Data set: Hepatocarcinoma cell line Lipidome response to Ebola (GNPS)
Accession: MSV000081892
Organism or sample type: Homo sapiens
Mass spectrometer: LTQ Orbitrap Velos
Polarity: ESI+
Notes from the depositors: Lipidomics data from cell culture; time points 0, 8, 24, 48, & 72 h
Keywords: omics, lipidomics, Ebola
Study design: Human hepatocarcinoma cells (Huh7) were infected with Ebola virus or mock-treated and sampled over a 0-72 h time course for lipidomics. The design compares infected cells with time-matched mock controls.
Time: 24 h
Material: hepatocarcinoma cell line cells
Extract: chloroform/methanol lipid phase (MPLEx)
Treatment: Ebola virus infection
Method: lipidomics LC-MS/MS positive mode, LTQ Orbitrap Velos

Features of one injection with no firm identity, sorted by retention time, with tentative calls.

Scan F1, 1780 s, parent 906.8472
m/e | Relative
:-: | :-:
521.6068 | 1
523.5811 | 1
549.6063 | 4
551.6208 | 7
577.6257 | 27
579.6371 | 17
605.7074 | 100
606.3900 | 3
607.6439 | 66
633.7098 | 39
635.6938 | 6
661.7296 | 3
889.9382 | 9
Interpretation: Tentative composition C57H112NO6+.

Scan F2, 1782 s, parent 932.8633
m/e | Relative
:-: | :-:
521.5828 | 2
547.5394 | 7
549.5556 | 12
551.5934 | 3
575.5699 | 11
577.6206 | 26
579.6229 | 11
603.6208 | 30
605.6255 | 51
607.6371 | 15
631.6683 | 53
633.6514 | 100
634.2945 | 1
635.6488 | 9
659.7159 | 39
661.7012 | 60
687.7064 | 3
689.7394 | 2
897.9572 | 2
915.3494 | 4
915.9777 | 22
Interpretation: Tentative composition C59H114NO6+.

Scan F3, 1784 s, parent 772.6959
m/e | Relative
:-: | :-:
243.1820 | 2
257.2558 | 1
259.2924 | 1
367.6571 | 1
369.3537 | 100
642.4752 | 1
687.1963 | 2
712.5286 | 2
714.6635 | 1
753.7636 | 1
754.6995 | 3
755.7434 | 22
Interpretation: Tentative composition C53H90NO2+. This scan alone may not settle the call.

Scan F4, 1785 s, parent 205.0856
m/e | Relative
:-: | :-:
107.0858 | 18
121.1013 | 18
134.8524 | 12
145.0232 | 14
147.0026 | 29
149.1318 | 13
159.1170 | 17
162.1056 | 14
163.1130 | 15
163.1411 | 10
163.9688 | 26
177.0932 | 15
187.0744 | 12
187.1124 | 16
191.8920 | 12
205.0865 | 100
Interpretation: Tentative composition C12H13O3+. This scan alone may not settle the call.

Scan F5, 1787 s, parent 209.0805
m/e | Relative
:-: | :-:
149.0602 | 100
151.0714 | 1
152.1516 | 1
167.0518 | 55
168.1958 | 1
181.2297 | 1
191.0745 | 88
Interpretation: Likely formula C11H12O4 ([M+H]+, ion C11H13O4+). Some main peaks are unassigned, so the spectrum may be mixed.

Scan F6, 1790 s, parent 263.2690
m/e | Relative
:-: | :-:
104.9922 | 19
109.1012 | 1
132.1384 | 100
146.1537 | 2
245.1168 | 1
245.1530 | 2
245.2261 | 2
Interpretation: Tentative composition C14H35N2O2+. (p = 0.74).
Fragment ions: 132.1384: C7H18NO+

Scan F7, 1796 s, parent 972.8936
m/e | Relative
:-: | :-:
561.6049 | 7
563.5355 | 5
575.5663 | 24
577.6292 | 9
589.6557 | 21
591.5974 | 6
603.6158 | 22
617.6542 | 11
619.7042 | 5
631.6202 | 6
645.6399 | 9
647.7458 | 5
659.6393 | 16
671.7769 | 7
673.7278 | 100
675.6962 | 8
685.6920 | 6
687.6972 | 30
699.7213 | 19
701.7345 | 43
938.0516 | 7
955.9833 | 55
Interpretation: Tentative composition C62H118NO6+.

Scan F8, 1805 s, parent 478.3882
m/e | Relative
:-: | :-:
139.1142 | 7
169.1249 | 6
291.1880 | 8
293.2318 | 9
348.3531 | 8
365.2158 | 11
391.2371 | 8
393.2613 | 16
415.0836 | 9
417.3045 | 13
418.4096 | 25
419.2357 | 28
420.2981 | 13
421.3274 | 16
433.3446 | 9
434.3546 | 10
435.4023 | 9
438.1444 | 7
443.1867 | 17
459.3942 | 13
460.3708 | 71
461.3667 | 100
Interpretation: Tentative composition C29H52NO4+.
